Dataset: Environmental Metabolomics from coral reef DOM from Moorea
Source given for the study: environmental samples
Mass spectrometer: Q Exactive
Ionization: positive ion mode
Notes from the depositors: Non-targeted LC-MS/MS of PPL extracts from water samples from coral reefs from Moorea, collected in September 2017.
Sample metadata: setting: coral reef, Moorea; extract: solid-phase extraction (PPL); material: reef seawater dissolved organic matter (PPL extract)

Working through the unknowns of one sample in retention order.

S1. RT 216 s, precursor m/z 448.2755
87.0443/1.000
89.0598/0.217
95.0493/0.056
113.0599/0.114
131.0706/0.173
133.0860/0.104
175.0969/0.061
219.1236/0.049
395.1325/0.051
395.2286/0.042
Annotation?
Tentative composition C18H42NO11+.
Assigned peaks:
  m/z 87.0443 C4H7O2+
  m/z 89.0598 C4H9O2+
  m/z 95.0493 C6H7O+
  m/z 113.0599 C6H9O2+
  m/z 131.0706 C6H11O3+
  m/z 133.0860 C6H13O3+
  m/z 175.0969 C8H15O4+
  m/z 219.1236 C10H19O5+
  m/z 395.2286 C18H35O9+

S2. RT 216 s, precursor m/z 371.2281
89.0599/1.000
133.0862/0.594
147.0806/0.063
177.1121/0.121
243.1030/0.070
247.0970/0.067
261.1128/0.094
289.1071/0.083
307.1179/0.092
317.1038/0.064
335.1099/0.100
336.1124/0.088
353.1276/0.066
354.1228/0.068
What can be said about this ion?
[M+H]+ of C16H34O9; best candidate, uncertain: Octaethylene glycol, OCCOCCOCCOCCOCCOCCOCCOCCO.
Candidates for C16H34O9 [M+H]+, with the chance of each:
  Octaethylene glycol, OCCOCCOCCOCCOCCOCCOCCOCCO: 0.64
  something else: 0.36
Assigned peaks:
  m/z 89.0599 C4H9O2+
  m/z 133.0862 C6H13O3+
  m/z 147.0806 C10H11O+
  m/z 177.1121 C8H17O4+

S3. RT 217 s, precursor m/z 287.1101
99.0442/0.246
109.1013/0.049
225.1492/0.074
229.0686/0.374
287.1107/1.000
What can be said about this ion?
Tentative composition C11H20NaO7+. This ion alone may not settle the call.
Assigned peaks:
  m/z 99.0442 C5H7O2+
  m/z 109.1013 C8H13+
  m/z 229.0686 C8H14NaO6+
  m/z 287.1107 C11H20NaO7+ (precursor)

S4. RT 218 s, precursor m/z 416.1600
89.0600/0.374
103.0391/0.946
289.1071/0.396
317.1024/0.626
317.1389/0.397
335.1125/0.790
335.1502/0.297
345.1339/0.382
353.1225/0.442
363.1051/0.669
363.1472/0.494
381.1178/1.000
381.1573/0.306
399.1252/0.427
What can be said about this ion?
By mass alone: 103.0391 C4H7O3+, 89.0600 C4H9O2+. Often a marker: 89.0600 (polyethylene glycol unit); isomers are possible.

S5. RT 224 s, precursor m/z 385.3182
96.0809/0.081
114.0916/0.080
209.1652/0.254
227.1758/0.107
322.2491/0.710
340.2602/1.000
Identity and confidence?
Mass differences fit C2H7N to 340.2602. By mass alone: 114.0916 C6H12NO+, 96.0809 C6H10N+. Tentative formulas, best first: C20H41N4O3+ (score 0.26, explains 73%).

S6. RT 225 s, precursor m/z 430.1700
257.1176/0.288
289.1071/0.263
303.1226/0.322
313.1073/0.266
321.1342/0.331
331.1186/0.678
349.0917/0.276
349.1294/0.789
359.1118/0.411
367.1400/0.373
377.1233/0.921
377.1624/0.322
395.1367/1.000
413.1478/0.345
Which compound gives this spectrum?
Ion C19H28NO10+, likely [M+NH4]+ of C19H24O10; structure open.
Assigned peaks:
  m/z 257.1176 C16H17O3+
  m/z 289.1071 C16H17O5+
  m/z 303.1226 C17H19O5+
  m/z 313.1073 C18H17O5+
  m/z 321.1342 C17H21O6+
  m/z 331.1186 C18H19O6+
  m/z 349.0917 C17H17O8+
  m/z 349.1294 C18H21O7+
  m/z 359.1118 C19H19O7+
  m/z 367.1400 C18H23O8+
  m/z 377.1233 C19H21O8+

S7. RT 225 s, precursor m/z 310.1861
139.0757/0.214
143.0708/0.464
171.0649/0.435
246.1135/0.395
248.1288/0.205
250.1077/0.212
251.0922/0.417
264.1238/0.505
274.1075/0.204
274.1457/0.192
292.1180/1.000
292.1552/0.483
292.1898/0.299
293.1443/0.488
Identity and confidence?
The ion is C13H28NO7+. This ion alone may not settle the call.

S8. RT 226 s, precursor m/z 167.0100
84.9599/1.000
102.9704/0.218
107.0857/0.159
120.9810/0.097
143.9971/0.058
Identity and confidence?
Probably not a sample metabolite as such: calcium adduct ion, CaC3H8N2O2Na+.

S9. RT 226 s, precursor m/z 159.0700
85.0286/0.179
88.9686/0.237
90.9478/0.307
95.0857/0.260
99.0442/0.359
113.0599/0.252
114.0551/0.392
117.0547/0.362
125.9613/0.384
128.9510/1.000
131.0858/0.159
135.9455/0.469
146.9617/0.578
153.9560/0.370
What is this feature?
Likely inorganic or metal-containing ion. A better scan would help confirm this.

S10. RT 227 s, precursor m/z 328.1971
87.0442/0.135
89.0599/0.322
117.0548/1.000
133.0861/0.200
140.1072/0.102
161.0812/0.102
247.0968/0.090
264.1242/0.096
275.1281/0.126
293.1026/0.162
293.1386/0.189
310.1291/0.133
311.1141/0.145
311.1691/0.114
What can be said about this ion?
[M+NH4]+ of C13H26O8; a weak lead is COC(=O)COCCOCCOCCOCCOCCO or something close to it.
Candidates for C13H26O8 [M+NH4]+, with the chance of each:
  COC(=O)COCCOCCOCCOCCOCCO: 0.24
  something else: 0.76
Assigned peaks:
  m/z 87.0442 C4H7O2+
  m/z 89.0599 C4H9O2+
  m/z 117.0548 C5H9O3+
  m/z 133.0861 C6H13O3+
  m/z 161.0812 C7H13O4+

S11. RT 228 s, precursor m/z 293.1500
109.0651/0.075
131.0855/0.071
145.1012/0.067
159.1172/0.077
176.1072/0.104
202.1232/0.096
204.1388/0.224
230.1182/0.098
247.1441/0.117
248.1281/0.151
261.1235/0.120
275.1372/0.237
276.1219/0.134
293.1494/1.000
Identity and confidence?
The ion is C15H21N2O4+.
Candidates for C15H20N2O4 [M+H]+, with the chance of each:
  Bripiodionen, CC(C)C1OC(=C2C(=O)C(CC(N)=O)N=C2O)C=CC1C: 0.16
  Epiderstatin, CC1CC(C)C(O)=NC1=CC(=O)CC1CC(=O)N=C(O)C1: 0.13
  CC1CC(C)C(O)=C(C(=N)CC2CC(=O)NC(=O)C2)C1=O: 0.04
  something else: 0.67
Assigned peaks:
  m/z 109.0651 C7H9O+
  m/z 131.0855 C10H11+
  m/z 145.1012 C11H13+
  m/z 159.1172 C12H15+
  m/z 176.1072 C11H14NO+
  m/z 202.1232 C13H16NO+
  m/z 204.1388 C13H18NO+
  m/z 230.1182 C14H16NO2+
  m/z 247.1441 C14H19N2O2+
  m/z 248.1281 C14H18NO3+
  m/z 261.1235 C14H17N2O3+
  m/z 293.1494 C15H21N2O4+ (precursor)

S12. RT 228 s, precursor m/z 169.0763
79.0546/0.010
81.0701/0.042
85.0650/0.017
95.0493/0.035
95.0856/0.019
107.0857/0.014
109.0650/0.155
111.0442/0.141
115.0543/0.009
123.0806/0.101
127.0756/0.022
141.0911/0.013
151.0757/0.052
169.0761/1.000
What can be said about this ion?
By mass alone: 115.0543 C9H7+, 107.0857 C8H11+, 95.0856 C7H11+, 81.0701 C6H9+, 79.0546 C6H7+.

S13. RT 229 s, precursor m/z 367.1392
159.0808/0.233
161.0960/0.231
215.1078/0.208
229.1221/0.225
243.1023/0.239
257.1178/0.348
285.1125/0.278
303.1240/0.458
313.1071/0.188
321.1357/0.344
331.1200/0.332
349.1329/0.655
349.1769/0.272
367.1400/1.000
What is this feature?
Ion C18H23O8+, likely [M+H]+ of C18H22O8; structure open.
Assigned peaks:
  m/z 159.0808 C11H11O+
  m/z 161.0960 C11H13O+
  m/z 215.1078 C14H15O2+
  m/z 229.1221 C15H17O2+
  m/z 243.1023 C15H15O3+
  m/z 257.1178 C16H17O3+
  m/z 285.1125 C17H17O4+
  m/z 303.1240 C17H19O5+
  m/z 313.1071 C18H17O5+
  m/z 367.1400 C18H23O8+ (precursor)

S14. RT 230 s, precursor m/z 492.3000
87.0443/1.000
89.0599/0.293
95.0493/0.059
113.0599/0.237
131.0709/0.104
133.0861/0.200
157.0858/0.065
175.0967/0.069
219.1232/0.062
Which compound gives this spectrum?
[M+NH4]+ of C20H42O12; a weak lead is OCCOCCOCCOCCOCCOOCCOCCOCCOCCOCCO or something close to it. Likely class: Organooxygen compounds.
Candidates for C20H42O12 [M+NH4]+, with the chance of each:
  OCCOCCOCCOCCOCCOOCCOCCOCCOCCOCCO: 0.20
  something else: 0.80
Assigned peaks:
  m/z 87.0443 C4H7O2+
  m/z 89.0599 C4H9O2+
  m/z 95.0493 C6H7O+
  m/z 113.0599 C6H9O2+
  m/z 131.0709 C6H11O3+
  m/z 133.0861 C6H13O3+
  m/z 157.0858 C8H13O3+
  m/z 175.0967 C8H15O4+
  m/z 219.1232 C10H19O5+

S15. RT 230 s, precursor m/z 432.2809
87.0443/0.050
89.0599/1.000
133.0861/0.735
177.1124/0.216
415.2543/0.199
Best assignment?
[M+NH4]+ of C18H38O10, probably Nonaethylene glycol, OCCOCCOCCOCCOCCOCCOCCOCCOCCO. Likely class: Organooxygen compounds.
Candidates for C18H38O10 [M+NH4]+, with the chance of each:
  Nonaethylene glycol, OCCOCCOCCOCCOCCOCCOCCOCCOCCO: 0.88
  something else: 0.12
Assigned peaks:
  m/z 87.0443 C4H7O2+
  m/z 89.0599 C4H9O2+ from *CCOCCO
  m/z 133.0861 C6H13O3+ from *CCOCCOCCO
  m/z 177.1124 C8H17O4+ from *CCOCCOCCOCCO
  m/z 415.2543 C18H39O10+
